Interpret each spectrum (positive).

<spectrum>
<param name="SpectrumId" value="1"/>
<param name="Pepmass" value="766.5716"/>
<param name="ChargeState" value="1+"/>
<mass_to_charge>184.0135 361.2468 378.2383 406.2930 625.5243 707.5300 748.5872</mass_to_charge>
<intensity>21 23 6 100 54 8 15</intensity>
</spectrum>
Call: Best ion formula, uncertain: C44H81NO7P+. This scan alone may not settle the call. Retention 3093 s.
Assigned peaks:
  707.5300 C42H76O6P+ (C2H5NO lost)
  406.2930 C24H40NO4+
  361.2468 C19H38O4P+
  184.0135 C7H7NO3P+

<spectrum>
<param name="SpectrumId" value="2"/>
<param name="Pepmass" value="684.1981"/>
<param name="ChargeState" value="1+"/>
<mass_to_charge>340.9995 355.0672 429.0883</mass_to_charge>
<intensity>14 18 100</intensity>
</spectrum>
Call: Likely siloxane background ion. This scan alone may not settle the call. Retention 3099 s.

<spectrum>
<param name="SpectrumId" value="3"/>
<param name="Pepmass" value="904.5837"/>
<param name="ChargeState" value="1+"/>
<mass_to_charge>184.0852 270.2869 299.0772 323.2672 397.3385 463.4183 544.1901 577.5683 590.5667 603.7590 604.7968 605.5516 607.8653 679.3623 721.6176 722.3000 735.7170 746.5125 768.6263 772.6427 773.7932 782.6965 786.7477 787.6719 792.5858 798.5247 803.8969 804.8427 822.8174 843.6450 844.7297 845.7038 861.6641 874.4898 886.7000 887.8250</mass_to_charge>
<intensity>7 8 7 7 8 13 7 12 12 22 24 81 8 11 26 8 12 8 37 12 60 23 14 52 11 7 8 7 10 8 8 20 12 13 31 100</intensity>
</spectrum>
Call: Best ion formula, uncertain: C47H87NO13P+. This scan alone may not settle the call. Some main peaks are unassigned, so the spectrum may be mixed. Retention 3100 s.

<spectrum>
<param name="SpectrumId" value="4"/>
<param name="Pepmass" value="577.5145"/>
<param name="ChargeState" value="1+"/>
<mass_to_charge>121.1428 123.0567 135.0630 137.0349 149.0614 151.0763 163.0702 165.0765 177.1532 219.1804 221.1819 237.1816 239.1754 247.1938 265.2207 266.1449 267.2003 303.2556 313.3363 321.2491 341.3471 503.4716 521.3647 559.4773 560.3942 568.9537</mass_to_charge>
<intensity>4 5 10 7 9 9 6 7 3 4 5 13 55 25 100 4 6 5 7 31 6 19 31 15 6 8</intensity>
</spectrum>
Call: Best ion formula, uncertain: C37H69O4+. This scan alone may not settle the call. Retention 3103 s.

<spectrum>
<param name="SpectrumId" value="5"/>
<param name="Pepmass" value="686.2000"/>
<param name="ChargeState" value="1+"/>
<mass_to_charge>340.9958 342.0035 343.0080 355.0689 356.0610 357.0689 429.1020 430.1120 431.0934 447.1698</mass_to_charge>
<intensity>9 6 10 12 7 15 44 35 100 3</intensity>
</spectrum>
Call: Likely siloxane background ion. This scan alone may not settle the call. Retention 3105 s.

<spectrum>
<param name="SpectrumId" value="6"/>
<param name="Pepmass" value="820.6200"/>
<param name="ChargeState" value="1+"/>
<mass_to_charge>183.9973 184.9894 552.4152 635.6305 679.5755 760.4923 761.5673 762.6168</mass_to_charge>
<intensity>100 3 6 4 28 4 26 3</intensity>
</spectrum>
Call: Best ion formula, uncertain: C48H87NO7P+. This scan alone may not settle the call. Some main peaks are unassigned, so the spectrum may be mixed. Retention 3106 s.

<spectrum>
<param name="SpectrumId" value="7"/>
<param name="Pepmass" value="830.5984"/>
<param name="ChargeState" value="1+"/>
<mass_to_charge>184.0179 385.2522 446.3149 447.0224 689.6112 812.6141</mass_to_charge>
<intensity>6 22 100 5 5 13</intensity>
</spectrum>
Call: Best ion formula, uncertain: C49H85NO7P+. Likely class: Glycerophospholipids. This scan alone may not settle the call. Retention 3140 s.

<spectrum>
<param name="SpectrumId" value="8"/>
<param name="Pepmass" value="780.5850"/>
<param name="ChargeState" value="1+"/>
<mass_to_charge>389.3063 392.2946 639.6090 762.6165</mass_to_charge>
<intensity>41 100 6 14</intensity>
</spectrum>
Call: Best ion formula, uncertain: C45H83NO7P+. This scan alone may not settle the call. Retention 3141 s.
Assigned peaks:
  639.6090 C44H79O2+

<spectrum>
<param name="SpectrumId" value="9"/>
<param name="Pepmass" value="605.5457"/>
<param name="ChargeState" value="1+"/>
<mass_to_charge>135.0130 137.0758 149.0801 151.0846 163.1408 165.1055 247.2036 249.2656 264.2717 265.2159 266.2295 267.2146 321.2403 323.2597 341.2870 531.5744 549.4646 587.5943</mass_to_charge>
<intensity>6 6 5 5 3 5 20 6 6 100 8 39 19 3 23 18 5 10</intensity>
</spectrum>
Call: Best ion formula, uncertain: C39H73O4+. Retention 3144 s.
Assigned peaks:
  321.2403 C20H33O3+
  265.2159 C17H29O2+
  247.2036 C17H27O+
  149.0801 C6H13O4+

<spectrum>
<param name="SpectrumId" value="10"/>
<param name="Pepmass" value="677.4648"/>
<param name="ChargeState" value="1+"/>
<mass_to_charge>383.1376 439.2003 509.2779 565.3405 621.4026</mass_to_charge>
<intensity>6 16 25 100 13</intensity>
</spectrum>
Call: Best ion formula, uncertain: C43H66O4P+. Retention 3144 s.
Assigned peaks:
  621.4026 C39H58O4P+ (C4H8 lost)
  565.3405 C35H50O4P+
  509.2779 C31H42O4P+
  439.2003 C26H32O4P+
  383.1376 C22H24O4P+

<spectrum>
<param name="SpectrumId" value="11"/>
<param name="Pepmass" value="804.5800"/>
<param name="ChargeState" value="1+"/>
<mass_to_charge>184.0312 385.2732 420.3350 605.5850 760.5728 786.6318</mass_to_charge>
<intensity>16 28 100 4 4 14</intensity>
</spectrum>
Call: Best ion formula, uncertain: C47H83NO7P+. Likely class: Glycerophospholipids. This scan alone may not settle the call. Retention 3150 s.

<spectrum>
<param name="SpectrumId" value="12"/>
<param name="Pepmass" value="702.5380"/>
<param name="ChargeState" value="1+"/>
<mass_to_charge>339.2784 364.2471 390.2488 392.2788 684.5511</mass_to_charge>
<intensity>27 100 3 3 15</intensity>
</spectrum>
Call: Best ion formula, uncertain: C39H77NO7P+. Likely class: Glycerophospholipids. This scan alone may not settle the call. Retention 3153 s.
Assigned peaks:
  364.2471 C21H34NO4+

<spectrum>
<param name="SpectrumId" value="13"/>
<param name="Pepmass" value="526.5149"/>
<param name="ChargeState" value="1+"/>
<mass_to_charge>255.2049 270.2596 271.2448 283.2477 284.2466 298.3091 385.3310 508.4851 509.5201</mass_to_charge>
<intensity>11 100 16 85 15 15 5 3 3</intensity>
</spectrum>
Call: The ion is C33H68NO3+. This scan alone may not settle the call. Retention 3162 s.

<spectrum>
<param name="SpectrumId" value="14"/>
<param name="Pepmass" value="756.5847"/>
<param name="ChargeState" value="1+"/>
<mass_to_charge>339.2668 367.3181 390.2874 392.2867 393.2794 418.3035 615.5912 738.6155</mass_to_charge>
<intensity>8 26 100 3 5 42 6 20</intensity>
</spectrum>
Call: Best ion formula, uncertain: C43H83NO7P+. This scan alone may not settle the call. Retention 3165 s.
Assigned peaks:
  418.3035 C22H45NO4P+
  367.3181 C23H43O3+

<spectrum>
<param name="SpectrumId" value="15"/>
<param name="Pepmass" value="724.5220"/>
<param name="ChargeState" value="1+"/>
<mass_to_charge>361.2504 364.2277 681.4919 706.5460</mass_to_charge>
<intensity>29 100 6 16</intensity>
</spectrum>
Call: Best ion formula, uncertain: C41H75NO7P+. This scan alone may not settle the call. Retention 3166 s.

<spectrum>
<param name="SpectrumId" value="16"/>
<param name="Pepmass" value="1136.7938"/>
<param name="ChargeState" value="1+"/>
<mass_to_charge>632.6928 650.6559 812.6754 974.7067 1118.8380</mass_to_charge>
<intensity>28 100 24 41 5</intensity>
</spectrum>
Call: [M+H]+ of C60H113NO18; a weak lead is iGb3Cer d18:0/24:1, CCCCCCCCC=CCCCCCCCCCCCCCC(=O)NC(COC1OC(CO)C(OC2OC(CO)C(O)C(OC3OC(CO)C(O)C(O)C3O)C2O)C(O)C1O)C(O)CCCCCCCCCCCCCCC or something close to it. This scan alone may not settle the call. Retention 3168 s.
Assigned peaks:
  974.7067 C53H100NO14+
  650.6559 C46H84N+
Possible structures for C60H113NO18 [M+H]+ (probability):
  CCCCCCCCCCCCCC=CC(O)C(COC1OC(CO)C(OC2OC(CO)C(OC3OC(CO)C(O)C(O)C3O)C(O)C2O)C(O)C1O)NC(=O)CCCCCCCCCCCCCCCCCCCCCCC (19%)
  Gb3Cer d18:0/24:1, CCCCCCCCC=CCCCCCCCCCCCCCC(=O)NC(COC1OC(CO)C(OC2OC(CO)C(OC3OC(CO)C(O)C(O)C3O)C(O)C2O)C(O)C1O)C(O)CCCCCCCCCCCCCCC (5%)
  CCCCCCCCCCCCCC=CC(O)C(COC1OC(CO)C(O)C(OC2OC(CO)C(O)C(O)C2O)C1OC1OC(CO)C(O)C(O)C1O)NC(=O)CCCCCCCCCCCCCCCCCCCCCCC (4%)
  iGb3Cer d18:0/24:1, CCCCCCCCC=CCCCCCCCCCCCCCC(=O)NC(COC1OC(CO)C(OC2OC(CO)C(O)C(OC3OC(CO)C(O)C(O)C3O)C2O)C(O)C1O)C(O)CCCCCCCCCCCCCCC (4%)
  something else (68%)

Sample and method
Sample origin: Homo sapiens
Mass spectrometer: LTQ Orbitrap Velos
Preparation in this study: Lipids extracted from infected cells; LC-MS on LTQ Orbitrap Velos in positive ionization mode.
Material: cells
Strain: 2B4
Method: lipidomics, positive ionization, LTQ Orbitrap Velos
Treatment: icSARS-CoV infection
Time: 60 h post-infection
Dose: MOI 5
Study: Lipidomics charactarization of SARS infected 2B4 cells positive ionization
Tags: proteomics
Repository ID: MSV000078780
